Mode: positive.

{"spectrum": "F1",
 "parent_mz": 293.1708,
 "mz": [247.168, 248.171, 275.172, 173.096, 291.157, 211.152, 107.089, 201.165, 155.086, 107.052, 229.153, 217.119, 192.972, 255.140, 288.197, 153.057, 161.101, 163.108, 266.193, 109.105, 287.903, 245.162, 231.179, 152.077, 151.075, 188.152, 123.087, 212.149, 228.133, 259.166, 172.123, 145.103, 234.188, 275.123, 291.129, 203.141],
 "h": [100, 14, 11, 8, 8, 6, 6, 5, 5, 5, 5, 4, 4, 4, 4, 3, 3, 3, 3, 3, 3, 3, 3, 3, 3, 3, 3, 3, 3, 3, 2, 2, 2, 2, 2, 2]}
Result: Ion C17H25O4+, likely [M+H]+ of C17H24O4; structure open. A better scan would help confirm this. Confidence 0.75. RT 3.9 min.
Peak assignments: 155.086 C12H11+; 173.096 C12H13O+; 201.165 C15H21+ (C2H4O4 lost); 247.168 C16H23O2+ (CH2O2 lost)

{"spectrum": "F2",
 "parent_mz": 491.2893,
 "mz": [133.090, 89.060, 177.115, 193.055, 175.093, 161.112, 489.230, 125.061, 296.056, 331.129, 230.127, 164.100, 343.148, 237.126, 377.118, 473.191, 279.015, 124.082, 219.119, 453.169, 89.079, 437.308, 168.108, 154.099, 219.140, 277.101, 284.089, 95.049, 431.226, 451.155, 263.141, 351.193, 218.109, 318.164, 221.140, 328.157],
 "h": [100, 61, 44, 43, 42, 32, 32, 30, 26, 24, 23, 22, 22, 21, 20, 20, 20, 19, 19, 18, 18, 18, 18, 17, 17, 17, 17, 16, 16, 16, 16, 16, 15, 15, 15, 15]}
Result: Best ion formula, uncertain: C24H43O10+. A better scan would help confirm this. Much of the strong signal is not assigned to this ion. RT 3.8 min.

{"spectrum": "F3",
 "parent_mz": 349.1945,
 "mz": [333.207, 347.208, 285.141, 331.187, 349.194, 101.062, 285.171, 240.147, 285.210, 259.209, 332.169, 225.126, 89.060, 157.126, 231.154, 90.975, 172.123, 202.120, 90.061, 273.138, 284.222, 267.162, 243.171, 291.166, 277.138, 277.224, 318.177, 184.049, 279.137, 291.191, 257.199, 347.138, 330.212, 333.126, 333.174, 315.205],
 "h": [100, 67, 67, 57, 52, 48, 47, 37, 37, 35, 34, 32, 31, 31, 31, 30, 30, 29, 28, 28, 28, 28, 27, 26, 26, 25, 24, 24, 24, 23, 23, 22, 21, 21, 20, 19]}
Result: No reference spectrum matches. No formula scored well. Losses from the precursor: NH3 to 332.169, H2O to 331.187, H2S to 315.205. Small ions: 89.060 C4H9O2+. RT 4.0 min.

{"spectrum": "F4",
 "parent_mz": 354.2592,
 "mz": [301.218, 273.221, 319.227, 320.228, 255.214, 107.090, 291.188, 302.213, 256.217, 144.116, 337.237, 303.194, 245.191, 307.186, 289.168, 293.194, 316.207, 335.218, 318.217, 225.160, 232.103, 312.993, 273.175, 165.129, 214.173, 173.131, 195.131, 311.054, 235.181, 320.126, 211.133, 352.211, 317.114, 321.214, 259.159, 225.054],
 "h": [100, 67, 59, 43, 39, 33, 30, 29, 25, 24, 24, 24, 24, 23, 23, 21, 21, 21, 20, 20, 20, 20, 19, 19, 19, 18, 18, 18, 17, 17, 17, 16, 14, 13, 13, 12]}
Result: The ion is C20H36NO4+. A better scan would help confirm this. Much of the strong signal is not assigned to this ion. RT 4.3 min.

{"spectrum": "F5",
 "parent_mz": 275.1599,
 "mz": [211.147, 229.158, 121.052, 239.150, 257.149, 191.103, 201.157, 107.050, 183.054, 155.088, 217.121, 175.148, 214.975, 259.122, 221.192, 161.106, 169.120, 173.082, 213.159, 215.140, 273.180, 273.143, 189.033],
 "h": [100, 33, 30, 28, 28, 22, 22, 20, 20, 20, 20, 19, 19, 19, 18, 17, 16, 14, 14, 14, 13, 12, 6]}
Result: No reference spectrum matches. No formula scored well. Losses from the precursor: H2O to 257.149, C2H4O2 to 215.140. RT 3.8 min.

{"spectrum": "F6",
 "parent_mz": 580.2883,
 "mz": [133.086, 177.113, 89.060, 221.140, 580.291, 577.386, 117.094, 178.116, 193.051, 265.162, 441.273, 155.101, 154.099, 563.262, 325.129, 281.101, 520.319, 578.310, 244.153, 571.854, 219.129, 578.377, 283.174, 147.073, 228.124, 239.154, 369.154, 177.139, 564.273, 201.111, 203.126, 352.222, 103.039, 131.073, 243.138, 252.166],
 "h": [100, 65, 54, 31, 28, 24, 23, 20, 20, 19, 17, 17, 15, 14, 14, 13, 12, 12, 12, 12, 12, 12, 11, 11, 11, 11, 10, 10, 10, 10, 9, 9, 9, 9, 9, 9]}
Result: Ion C26H46NO13+, likely [M+NH4]+ of C26H42O13; structure open. A better scan would help confirm this. Confidence 0.79. RT 3.6 min.
Chance of each structure for C26H42O13 [M+NH4]+: 7% O=C(O)c1ccccc1C(=O)OCCOCCOCCOCCOCCOCCOCCOCCOCCO (in silico); 3% O=C(OCCOCCOCCOCCO)c1ccccc1C(=O)OCCOCCOCCOCCOCCO (in silico); 90% something else
Peak assignments: 89.060 C4H9O2+; 103.039 C4H7O3+; 133.086 C6H13O3+; 177.113 C8H17O4+; 201.111 C10H17O4+; 203.126 C10H19O4+; 221.140 C10H21O5+; 228.124 C11H18NO4+; 243.138 C16H19O2+; 244.153 C12H22NO4+; 265.162 C12H25O6+; 281.101 C14H17O6+; 283.174 C12H27O7+; 563.262 C26H43O13+ (NH3 lost); 580.291 precursor

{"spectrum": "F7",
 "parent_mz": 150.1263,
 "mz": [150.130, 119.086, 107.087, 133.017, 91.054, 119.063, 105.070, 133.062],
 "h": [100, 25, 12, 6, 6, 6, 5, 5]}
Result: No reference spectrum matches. Formula candidates: C10H16N+ (65% of fragment height). Top candidate: [M+H]+ of C10H15N. Assuming C10H16N+: peaks explained: 119.086 C9H11+, 107.087 C8H11+, 105.070 C8H9+, 91.054 C7H7+. RT 4.0 min.

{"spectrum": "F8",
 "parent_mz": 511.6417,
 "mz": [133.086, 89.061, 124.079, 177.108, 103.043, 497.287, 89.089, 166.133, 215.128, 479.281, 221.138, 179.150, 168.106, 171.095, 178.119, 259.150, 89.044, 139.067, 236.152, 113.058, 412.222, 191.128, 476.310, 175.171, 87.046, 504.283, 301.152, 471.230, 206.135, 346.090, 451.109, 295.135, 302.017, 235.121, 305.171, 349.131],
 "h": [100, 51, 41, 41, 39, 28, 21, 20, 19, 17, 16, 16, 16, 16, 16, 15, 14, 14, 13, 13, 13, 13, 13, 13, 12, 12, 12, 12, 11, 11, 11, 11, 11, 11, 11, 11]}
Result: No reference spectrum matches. No formula scored well. Small ions: 89.061 C4H9O2+, 87.046 C4H7O2+. RT 3.8 min.

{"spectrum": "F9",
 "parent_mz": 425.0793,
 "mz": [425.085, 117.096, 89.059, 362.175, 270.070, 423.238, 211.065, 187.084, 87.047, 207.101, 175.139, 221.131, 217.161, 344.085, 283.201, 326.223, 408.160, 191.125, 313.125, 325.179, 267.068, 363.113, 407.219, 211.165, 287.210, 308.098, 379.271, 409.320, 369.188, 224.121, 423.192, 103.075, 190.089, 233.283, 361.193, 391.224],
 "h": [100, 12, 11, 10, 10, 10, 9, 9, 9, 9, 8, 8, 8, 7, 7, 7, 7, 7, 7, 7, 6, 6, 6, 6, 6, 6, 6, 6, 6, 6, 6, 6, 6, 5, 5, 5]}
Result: Best ion formula, uncertain: C20H18NaO9+. This ion alone may not settle the call. RT 4.2 min.

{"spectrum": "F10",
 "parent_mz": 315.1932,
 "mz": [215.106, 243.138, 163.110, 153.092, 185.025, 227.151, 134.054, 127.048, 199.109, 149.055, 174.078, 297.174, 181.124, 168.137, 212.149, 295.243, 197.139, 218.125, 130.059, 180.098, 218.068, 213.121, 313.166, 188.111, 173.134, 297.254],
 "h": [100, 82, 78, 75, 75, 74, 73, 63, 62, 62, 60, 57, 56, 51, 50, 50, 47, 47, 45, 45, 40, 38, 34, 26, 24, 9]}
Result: Best ion formula, uncertain: C20H27O3+. A better scan would help confirm this. Much of the strong signal is not assigned to this ion. RT 3.7 min.

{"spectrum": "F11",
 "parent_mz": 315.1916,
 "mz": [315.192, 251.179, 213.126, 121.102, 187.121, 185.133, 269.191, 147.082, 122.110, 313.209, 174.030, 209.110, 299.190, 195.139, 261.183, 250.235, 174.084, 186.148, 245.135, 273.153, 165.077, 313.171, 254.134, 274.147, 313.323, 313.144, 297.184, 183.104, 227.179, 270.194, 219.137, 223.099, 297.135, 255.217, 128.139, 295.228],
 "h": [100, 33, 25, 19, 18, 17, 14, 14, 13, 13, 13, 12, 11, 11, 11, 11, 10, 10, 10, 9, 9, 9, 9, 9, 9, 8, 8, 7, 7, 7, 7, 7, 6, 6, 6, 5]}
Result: Best ion formula, uncertain: C20H27O3+. A better scan would help confirm this. Confidence 0.76. RT 4.2 min.
Peak assignments: 121.102 C9H13+; 147.082 C10H11O+; 183.104 C10H15O3+; 185.133 C14H17+; 195.139 C12H19O2+; 213.126 C15H17O+; 219.137 C14H19O2+ (C6H8O lost); 227.179 C17H23+ (C3H4O3 lost); 245.135 C19H17+ (CH10O3 lost); 251.179 C19H23+ (CH2O2 + H2O lost); 261.183 C17H25O2+ (C3H2O lost); 269.191 C19H25O+ (CH2O2 lost); 297.184 C20H25O2+ (H2O lost); 315.192 precursor

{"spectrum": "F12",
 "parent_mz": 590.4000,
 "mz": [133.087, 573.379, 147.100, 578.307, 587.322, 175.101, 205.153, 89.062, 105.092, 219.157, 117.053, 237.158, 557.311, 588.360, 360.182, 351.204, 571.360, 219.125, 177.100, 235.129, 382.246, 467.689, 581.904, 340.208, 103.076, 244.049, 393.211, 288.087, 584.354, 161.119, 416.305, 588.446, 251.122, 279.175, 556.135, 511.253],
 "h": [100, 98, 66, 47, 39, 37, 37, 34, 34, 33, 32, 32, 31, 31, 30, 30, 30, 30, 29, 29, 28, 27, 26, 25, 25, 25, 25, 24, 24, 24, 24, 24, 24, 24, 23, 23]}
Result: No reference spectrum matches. No formula scored well. Small ions: 117.053 C5H9O3+, 105.092 C5H13O2+. RT 3.7 min.

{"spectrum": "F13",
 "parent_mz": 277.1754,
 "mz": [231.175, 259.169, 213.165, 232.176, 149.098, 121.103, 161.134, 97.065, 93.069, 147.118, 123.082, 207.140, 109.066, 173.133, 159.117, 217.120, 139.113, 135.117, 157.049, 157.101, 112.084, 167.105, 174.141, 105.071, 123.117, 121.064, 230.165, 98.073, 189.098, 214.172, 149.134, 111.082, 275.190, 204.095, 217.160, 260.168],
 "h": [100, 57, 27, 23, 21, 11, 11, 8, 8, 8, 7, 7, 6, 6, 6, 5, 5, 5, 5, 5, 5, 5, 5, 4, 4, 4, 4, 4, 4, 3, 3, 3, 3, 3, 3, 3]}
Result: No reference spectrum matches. No formula scored well. Small ions: 139.113 C9H15O+. RT 4.3 min.

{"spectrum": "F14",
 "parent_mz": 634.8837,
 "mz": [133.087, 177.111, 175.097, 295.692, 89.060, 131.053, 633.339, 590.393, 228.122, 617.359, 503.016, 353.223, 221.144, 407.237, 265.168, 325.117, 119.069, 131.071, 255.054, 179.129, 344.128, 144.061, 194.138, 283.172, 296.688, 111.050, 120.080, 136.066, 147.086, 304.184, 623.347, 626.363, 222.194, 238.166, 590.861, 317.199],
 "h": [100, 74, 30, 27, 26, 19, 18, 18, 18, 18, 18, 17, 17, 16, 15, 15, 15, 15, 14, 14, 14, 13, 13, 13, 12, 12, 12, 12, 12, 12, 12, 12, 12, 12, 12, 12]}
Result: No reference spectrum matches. No formula scored well. Small ions: 119.069 C5H11O3+, 89.060 C4H9O2+. RT 3.6 min.

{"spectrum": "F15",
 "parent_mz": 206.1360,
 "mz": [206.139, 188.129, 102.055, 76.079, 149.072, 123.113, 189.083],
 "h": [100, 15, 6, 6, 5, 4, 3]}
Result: Tentatively Dexpanthenol, CC(C)(CO)C(O)C(=O)NCCCO (C9H19NO4, [M+H]+). A better scan would help confirm this. Confidence 0.56. RT 4.1 min.
Chance of each structure for C9H19NO4 [M+H]+: 56% Dexpanthenol, CC(C)(CO)C(O)C(=O)NCCCO; 44% something else
Peak assignments: 102.055 C4H8NO2+; 188.129 C9H18NO3+ (H2O lost); 206.139 precursor

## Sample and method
Organism: Homo sapiens
Mass spectrometer: maXis
Preparation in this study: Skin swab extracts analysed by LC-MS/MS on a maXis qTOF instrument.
Material: skin swab extract
Dataset: skin swabs
Tags: skin swabs, lesions
